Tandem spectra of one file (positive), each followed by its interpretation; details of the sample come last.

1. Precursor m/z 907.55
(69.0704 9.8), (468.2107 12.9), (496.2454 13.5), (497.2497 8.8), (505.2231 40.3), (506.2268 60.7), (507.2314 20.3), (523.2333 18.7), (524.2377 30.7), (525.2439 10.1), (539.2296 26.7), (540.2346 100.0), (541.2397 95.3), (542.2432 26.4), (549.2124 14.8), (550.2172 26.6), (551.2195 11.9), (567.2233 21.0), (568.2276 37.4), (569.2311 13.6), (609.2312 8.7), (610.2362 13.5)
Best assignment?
Fragments with one fitting formula: 69.0704 C5H9+. It comes off at 10.7 min.

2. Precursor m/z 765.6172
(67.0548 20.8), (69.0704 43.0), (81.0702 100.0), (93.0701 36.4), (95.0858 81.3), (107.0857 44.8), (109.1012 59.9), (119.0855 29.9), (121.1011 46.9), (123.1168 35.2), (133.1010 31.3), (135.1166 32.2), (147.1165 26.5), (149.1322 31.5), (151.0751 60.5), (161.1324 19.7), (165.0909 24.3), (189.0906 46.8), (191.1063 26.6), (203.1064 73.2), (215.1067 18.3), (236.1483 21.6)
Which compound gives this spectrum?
Fragments with one fitting formula: 161.1324 C12H17+, 149.1322 C11H17+, 119.0855 C9H11+, 109.1012 C8H13+, 107.0857 C8H11+, 95.0858 C7H11+, 93.0701 C7H9+, 81.0702 C6H9+, 69.0704 C5H9+, 67.0548 C5H7+. It comes off at 10.7 min.

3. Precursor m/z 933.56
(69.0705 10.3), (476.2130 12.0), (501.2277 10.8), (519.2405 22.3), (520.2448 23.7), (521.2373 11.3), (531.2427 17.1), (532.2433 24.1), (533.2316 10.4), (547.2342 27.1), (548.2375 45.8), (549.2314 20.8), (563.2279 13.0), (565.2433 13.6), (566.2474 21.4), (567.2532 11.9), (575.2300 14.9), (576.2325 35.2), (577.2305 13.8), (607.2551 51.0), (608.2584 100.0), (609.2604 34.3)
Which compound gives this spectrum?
Fragments with one fitting formula: 69.0705 C5H9+. It comes off at 10.8 min.

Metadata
Sample origin: Euphorbiaceae
MS platform: Q-Exactive Plus
Preparation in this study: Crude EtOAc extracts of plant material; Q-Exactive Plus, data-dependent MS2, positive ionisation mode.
Setting: New Caledonia
Method: Q-Exactive Plus, ddMS2, positive mode
Material: plant crude extract
Extract: ethyl acetate
Data set: New Caledonian Euphorbiaceae part1
Tags: euphorbiaceae, new-caledonia
